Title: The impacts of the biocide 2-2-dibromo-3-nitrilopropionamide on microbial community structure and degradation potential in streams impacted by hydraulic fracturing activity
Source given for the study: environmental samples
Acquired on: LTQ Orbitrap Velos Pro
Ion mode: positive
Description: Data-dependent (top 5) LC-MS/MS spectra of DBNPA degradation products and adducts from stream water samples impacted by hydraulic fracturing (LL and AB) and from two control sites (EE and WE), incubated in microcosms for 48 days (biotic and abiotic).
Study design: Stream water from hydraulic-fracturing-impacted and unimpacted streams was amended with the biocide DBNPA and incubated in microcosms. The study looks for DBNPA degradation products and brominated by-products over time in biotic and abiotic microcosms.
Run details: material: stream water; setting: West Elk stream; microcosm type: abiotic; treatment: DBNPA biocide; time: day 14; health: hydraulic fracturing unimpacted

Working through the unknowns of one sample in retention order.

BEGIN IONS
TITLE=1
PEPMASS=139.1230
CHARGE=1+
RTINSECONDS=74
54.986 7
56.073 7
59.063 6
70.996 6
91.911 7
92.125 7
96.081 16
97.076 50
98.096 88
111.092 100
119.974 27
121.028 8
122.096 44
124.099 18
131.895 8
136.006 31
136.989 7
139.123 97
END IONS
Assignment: Small ions: 122.096 C8H12N+, 111.092 C6H11N2+, 98.096 C6H12N+, 97.076 C5H9N2+, 96.081 C6H10N+. Formula: undetermined. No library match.

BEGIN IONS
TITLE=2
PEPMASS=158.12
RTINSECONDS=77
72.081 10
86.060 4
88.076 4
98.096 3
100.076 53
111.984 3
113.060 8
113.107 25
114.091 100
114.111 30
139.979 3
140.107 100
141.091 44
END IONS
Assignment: Formula: undetermined. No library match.

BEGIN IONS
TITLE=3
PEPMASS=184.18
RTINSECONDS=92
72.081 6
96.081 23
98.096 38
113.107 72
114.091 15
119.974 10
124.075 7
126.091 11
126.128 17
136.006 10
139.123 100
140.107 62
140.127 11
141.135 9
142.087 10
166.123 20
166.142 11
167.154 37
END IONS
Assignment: Small ions: 167.154 C10H19N2+, 139.123 C8H15N2+, 126.128 C8H16N+, 113.107 C6H13N2+, 98.096 C6H12N+, 96.081 C6H10N+, 72.081 C4H10N+. Formula: undetermined. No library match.

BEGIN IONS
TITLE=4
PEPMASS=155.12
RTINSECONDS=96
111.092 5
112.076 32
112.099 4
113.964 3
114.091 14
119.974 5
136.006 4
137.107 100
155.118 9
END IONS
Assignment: Formula: undetermined. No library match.

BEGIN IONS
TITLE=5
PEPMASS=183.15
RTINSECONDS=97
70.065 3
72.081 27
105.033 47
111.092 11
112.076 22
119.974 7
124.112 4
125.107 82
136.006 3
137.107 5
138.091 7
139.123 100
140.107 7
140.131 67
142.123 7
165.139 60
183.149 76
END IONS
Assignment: Small ions: 165.139 C10H17N2+, 139.123 C8H15N2+, 125.107 C7H13N2+, 111.092 C6H11N2+, 72.081 C4H10N+. Formula: undetermined. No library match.

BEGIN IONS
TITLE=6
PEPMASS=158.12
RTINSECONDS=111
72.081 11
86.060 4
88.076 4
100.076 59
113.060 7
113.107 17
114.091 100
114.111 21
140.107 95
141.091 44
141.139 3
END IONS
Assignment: Formula: undetermined. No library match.

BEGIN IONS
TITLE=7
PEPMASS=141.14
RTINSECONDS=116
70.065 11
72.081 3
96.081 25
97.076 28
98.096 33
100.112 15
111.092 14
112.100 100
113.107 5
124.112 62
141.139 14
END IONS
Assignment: Small ions: 124.112 C8H14N+, 111.092 C6H11N2+, 100.112 C6H14N+, 98.096 C6H12N+, 97.076 C5H9N2+, 96.081 C6H10N+, 70.065 C4H8N+. Formula: undetermined. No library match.

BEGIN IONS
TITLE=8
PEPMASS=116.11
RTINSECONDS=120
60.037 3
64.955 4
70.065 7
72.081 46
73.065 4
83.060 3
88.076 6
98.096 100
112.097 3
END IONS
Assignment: Formula: undetermined. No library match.

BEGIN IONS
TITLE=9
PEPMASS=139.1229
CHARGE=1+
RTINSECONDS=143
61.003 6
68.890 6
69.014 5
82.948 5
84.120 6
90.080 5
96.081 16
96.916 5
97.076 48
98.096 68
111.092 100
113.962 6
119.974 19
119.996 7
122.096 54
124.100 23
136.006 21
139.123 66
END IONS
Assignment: Small ions: 122.096 C8H12N+, 111.092 C6H11N2+, 98.096 C6H12N+, 97.076 C5H9N2+, 96.081 C6H10N+. Formula: undetermined. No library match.

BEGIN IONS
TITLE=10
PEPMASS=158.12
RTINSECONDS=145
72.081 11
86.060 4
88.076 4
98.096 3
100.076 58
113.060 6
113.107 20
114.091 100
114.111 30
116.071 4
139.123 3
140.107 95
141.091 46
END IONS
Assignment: Formula: undetermined. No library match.

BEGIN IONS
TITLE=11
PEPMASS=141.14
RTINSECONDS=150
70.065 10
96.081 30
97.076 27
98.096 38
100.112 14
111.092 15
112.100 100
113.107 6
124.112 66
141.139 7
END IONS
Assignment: Small ions: 124.112 C8H14N+, 113.107 C6H13N2+, 111.092 C6H11N2+, 100.112 C6H14N+, 98.096 C6H12N+, 97.076 C5H9N2+, 96.081 C6H10N+, 70.065 C4H8N+. Formula: undetermined. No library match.

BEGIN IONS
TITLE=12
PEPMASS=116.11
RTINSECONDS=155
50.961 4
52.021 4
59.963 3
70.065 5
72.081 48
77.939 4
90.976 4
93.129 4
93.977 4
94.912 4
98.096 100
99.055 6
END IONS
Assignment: Formula: undetermined. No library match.

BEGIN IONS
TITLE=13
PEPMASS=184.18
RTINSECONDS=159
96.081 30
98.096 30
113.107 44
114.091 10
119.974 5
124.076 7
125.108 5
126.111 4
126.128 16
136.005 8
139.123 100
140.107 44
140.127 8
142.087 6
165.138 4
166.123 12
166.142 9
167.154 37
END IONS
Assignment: Small ions: 167.154 C10H19N2+, 139.123 C8H15N2+, 126.128 C8H16N+, 113.107 C6H13N2+, 98.096 C6H12N+, 96.081 C6H10N+. Formula: undetermined. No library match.

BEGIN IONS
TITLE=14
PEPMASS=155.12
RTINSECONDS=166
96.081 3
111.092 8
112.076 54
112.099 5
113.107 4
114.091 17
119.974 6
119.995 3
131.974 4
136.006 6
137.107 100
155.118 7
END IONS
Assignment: Formula: undetermined. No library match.

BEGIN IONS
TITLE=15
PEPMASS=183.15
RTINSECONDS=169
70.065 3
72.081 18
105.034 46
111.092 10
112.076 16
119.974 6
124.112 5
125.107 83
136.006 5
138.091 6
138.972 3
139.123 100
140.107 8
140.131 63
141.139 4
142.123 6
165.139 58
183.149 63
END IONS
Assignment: Small ions: 165.139 C10H17N2+, 139.123 C8H15N2+, 125.107 C7H13N2+, 124.112 C8H14N+, 111.092 C6H11N2+, 72.081 C4H10N+. Formula: undetermined. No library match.

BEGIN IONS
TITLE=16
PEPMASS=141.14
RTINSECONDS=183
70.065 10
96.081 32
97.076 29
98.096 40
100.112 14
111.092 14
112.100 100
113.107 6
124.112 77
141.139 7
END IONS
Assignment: Small ions: 124.112 C8H14N+, 113.107 C6H13N2+, 111.092 C6H11N2+, 100.112 C6H14N+, 98.096 C6H12N+, 97.076 C5H9N2+, 96.081 C6H10N+, 70.065 C4H8N+. Formula: undetermined. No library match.

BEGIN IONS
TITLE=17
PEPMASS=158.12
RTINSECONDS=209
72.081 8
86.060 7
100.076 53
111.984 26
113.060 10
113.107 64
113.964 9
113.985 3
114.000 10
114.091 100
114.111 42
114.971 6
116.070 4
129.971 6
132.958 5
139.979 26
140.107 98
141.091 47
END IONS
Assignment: Formula: undetermined. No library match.

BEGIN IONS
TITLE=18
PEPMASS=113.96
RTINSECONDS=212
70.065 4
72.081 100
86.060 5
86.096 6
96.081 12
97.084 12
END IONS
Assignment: Formula: undetermined. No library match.

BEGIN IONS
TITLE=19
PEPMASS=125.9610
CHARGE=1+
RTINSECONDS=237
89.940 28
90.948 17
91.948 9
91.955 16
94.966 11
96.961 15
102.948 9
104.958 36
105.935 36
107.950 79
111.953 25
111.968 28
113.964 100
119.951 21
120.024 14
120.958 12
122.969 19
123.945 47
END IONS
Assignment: Formula: undetermined. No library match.

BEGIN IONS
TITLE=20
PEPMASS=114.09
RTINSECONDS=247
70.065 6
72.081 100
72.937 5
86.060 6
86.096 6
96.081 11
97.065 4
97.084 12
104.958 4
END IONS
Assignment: Small ions: 96.081 C6H10N+, 86.096 C5H12N+, 86.060 C4H8NO+, 72.081 C4H10N+, 70.065 C4H8N+. Formula: undetermined. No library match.

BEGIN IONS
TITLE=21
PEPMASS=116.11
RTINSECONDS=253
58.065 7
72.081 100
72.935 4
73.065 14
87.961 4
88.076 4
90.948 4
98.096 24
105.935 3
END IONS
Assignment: Formula: undetermined. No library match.

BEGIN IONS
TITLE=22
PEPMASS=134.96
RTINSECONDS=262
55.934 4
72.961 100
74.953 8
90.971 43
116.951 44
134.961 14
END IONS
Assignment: Likely inorganic or metal-containing ion. (p = 0.80)

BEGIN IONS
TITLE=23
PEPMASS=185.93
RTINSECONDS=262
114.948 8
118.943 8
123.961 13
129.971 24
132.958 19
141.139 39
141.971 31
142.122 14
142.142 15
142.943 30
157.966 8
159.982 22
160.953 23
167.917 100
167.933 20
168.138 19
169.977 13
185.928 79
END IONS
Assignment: Formula: undetermined. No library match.

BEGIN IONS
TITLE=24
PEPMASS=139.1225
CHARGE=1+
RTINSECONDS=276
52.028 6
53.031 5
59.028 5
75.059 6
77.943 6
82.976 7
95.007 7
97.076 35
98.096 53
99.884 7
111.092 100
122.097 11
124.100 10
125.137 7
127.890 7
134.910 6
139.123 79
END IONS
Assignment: Small ions: 122.097 C8H12N+, 111.092 C6H11N2+, 98.096 C6H12N+, 97.076 C5H9N2+. Formula: undetermined. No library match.

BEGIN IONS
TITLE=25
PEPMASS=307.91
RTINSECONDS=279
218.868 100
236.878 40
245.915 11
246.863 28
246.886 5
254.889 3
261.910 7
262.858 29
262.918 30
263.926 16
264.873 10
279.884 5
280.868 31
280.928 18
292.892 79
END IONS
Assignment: Likely inorganic or metal-containing ion. (p = 0.80)
